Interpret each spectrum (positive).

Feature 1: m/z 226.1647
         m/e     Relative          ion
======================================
     89.0602           50    C4H9O2+
    103.0757          100   C5H11O2+
    121.0862            3
    133.0860           30
    147.1015           12   C7H15O3+
    165.1122            4   C7H17O4+
    177.1121            3
    208.0960            2
    208.1695           49
    209.1383           56   C9H21O5+
Assignment: [M+NH4]+ of C9H20O5; best candidate, uncertain: COCCOCCOCCOCCO. Likely class: Organooxygen compounds. Retention time: 173 s.
Candidates for C9H20O5 [M+NH4]+, with the chance of each: COCCOCCOCCOCCO (0.70); not listed (0.30)

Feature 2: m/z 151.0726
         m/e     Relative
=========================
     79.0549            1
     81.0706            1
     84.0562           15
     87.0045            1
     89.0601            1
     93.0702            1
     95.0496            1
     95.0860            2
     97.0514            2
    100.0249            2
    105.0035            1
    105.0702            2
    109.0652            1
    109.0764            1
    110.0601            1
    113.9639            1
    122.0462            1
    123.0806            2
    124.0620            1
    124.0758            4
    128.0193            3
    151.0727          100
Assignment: Small ions: 110.0601 C6H8NO+, 109.0764 C6H9N2+, 109.0652 C7H9O+, 97.0514 C3H5N4+, 95.0860 C7H11+, 95.0496 C6H7O+, 89.0601 C4H9O2+, 84.0562 C3H6N3+. Retention time: 173 s.

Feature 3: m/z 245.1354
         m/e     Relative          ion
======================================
    151.0726           70
    165.0883          100    C6H9N6+
    183.0989            6  C6H11N6O+
    187.0939            8
    195.0988           40  C7H11N6O+
    213.1088            4 C7H13N6O2+
    227.1249           12 C8H15N6O2+
    245.1360           34 C8H17N6O3+ precursor
Assignment: Ion formula probably C8H17N6O3+. Retention time: 174 s.
Candidates for C8H16N6O3 [M+H]+, with the chance of each: COCNc1nc(NCO)nc(NCOC)n1 (0.30); COCN(COC)c1nc(N)nc(NCO)n1 (0.18); not listed (0.52)

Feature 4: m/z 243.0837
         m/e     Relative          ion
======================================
     84.0809            2
     95.0497            2
     95.0857            2
     99.0445            2
    121.1014            2
    122.0599            2
    123.0808            2
    124.0760            3
    137.0594            2
    151.0727           84 C7H12NaO2+
    155.0705            3
    163.0727           22 C8H12NaO2+
    165.0890            6 C8H14NaO2+
    181.0500            2
    181.0833           19 C8H14NaO3+
    195.0992            2
    213.1099            2
    226.1063            3
    243.0840          100 C9H16NaO6+ precursor
Assignment: Ion formula probably C9H16NaO6+. Another ion of the same compound would help confirm this. Retention time: 165 s.

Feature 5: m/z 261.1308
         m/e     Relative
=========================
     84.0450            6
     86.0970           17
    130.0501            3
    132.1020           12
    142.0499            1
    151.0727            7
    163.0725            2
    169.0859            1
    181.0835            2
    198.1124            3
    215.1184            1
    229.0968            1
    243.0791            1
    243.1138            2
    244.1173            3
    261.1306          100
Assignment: Small ions: 132.1020 C6H14NO2+. Retention time: 154 s.

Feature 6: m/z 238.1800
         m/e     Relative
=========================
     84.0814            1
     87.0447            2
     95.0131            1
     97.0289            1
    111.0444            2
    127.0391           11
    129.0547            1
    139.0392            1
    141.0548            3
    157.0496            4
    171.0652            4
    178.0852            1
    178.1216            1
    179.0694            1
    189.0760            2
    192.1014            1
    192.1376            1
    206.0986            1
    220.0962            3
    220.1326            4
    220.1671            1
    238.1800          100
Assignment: Ion formula probably C14H24NO2+. The call may need more than this one scan. Retention time: 158 s.

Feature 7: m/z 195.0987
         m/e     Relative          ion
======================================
     89.0602           14    C4H9O2+
     93.0703            6      C7H9+
    107.0859            8     C8H11+
    124.1123           12
    135.0806            7    C9H11O+
    135.0918            8
    136.0755            6
    139.0499            6
    149.0598            6
    149.0961            9
    149.1076            6
    150.0914            8
    153.1018           11
    163.0735           43 C8H12NaO2+
    163.0855           10
    163.0950           17
    165.0883          100 C8H14NaO2+
    167.1176            8
    177.1022           49
    177.1380            8
    178.1224           12
    181.0612            7
Assignment: Ion formula probably C9H16NaO3+. The call may need more than this one scan. Retention time: 157 s.

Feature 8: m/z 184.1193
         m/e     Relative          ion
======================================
     96.0810            1
     97.0401            3   C4H5N2O+
    110.0604            2
    113.9639            1
    114.0665           39   C4H8N3O+
    114.9671            1
    124.0759            5
    124.1123            2
    125.0599            2
    138.0913            2
    138.1277            1
    139.0754            2
    142.0497            2
    142.0865            2
    152.0701            2
    152.1181            4
    156.0876            1
    166.0857            2
    166.1225            1
    166.1588            1
    167.0701            1
    184.1193          100 C7H14N5O+ precursor
Assignment: [M+H]+ of C7H13N5O; best candidate, uncertain: Simazine-2-hydroxy, CCNc1nc(O)nc(NCC)n1. Likely class: Triazines. Retention time: 160 s.
Candidates for C7H13N5O [M+H]+, with the chance of each: Simazine-2-hydroxy, CCNc1nc(O)nc(NCC)n1 (0.53); not listed (0.47)

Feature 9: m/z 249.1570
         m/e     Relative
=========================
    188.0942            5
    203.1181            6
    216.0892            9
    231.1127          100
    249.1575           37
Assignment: Ion formula C12H22N2NaO2+; adduct and structure open. Another ion of the same compound would help confirm this. Some main peaks are unassigned, so the spectrum may be mixed. Retention time: 169 s.

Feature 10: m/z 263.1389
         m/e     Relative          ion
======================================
     87.0448            2    C4H7O2+
     95.0497            1     C6H7O+
    130.0415            1
    162.0915            1  C10H12NO+
    176.1072            2  C11H14NO+
    189.1030            1 C11H13N2O+
    200.1072            1  C13H14NO+
    201.1028            1 C12H13N2O+
    202.1081            2
    203.0824            1 C11H11N2O2+
    203.1206            2
    217.1010            2
    217.1348            6
    218.1184            1 C13H16NO2+
    219.1134            1
    219.1495            2 C13H19N2O+
    231.1126            5 C13H15N2O2+
    235.1440            1 C13H19N2O2+
    245.0919            6
    245.1289           27 C14H17N2O2+
    246.1138            2
    263.1401          100 C14H19N2O3+ precursor
Assignment: Ion formula probably C14H19N2O3+. Retention time: 160 s.

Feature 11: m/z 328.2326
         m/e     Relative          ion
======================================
     87.0447            3
     89.0602           86    C4H9O2+
    103.0757            2
    133.0860           68
    143.0700            2
    165.1122            3
    177.1122           22   C8H17O4+
    195.1230            5   C8H19O5+
    239.1490            4  C10H23O6+
    283.1750          100  C12H27O7+
    293.1035            2
    311.1159            3
Assignment: [M+NH4]+ of C14H30O7; best candidate, uncertain: CCOCCOCCOCCOCCOCCOCCO. Likely class: Organooxygen compounds. Retention time: 172 s.
Candidates for C14H30O7 [M+NH4]+, with the chance of each: CCOCCOCCOCCOCCOCCOCCO (0.63); not listed (0.37)

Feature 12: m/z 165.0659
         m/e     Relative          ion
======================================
     81.0704            1      C6H9+
     82.0293            1    C4H4NO+
     84.0450            2    C4H6NO+
     89.0602            1
     91.0548            1      C7H7+
     93.0704            1      C7H9+
     95.0496            1     C6H7O+
     95.0858            1
    103.0758            3
    105.0703            1
    108.0447            1    C6H6NO+
    110.0605            1    C6H8NO+
    119.0857            2
    123.0805            1
    124.0758            1
    137.0604            1
    137.0963            1
    138.0550           10   C7H8NO2+
    142.0253            1
    147.0802            1
    150.1038            2
    165.0659          100 C8H9N2O2+ precursor
Assignment: [M+H]+ of C8H8N2O2, probably ricinine, COc1ccn(C)c(=O)c1C#N. Retention time: 155 s.
Candidates for C8H8N2O2 [M+H]+, with the chance of each: ricinine, COc1ccn(C)c(=O)c1C#N (0.77); not listed (0.23)

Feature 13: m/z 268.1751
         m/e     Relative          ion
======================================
     84.0449           10
     87.0446           15    C4H7O2+
     89.0602           10    C4H9O2+
    100.1124           14
    101.0603           16    C5H9O2+
    103.0394           16    C4H7O3+
    103.0757          100   C5H11O2+
    111.0445           10    C6H7O2+
    117.0549           15    C5H9O3+
    127.0391           29    C6H7O3+
    154.0864           21  C8H12NO2+
    163.0966           12   C7H15O4+
    165.1123           23   C7H17O4+
    187.0602           13
    208.1314           11
    222.1489           12
    223.1186           46   C9H19O6+
    227.1754           22
    250.1094           18
    250.1414           26
    250.1799           18
    251.1391           17
Assignment: Ion formula probably C11H26NO6+. Retention time: 171 s.

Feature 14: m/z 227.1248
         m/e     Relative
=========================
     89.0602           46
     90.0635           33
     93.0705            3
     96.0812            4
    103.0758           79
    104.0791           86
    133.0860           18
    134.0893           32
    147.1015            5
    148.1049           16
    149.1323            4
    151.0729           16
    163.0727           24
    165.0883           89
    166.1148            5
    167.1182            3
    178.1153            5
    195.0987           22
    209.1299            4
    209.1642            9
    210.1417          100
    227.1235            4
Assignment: Ion formula probably C8H15N6O2+. Another ion of the same compound would help confirm this. Retention time: 162 s.

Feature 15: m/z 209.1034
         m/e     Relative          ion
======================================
     84.9603           23
     89.0603           13
     91.0548            8      C7H7+
     92.0582            6
    102.9704            5
    107.0860            6
    121.0654            5
    133.0859            6
    135.0806            6
    137.0459           97   C5H5N4O+
    149.0596            6
    149.0960            8
    163.0752            5
    163.1117            6
    163.1233            6
    164.1069            9
    167.0812            7 C8H11N2O2+
    177.1025           10
    191.0824            9
    191.1178           27
    192.1010           11 C9H12N4O+•
    209.1032          100 C9H13N4O2+ precursor
Assignment: Ion formula probably C9H13N4O2+. Retention time: 156 s.

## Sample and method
Source given for the study: environmental samples
MS platform: Q Exactive
Preparation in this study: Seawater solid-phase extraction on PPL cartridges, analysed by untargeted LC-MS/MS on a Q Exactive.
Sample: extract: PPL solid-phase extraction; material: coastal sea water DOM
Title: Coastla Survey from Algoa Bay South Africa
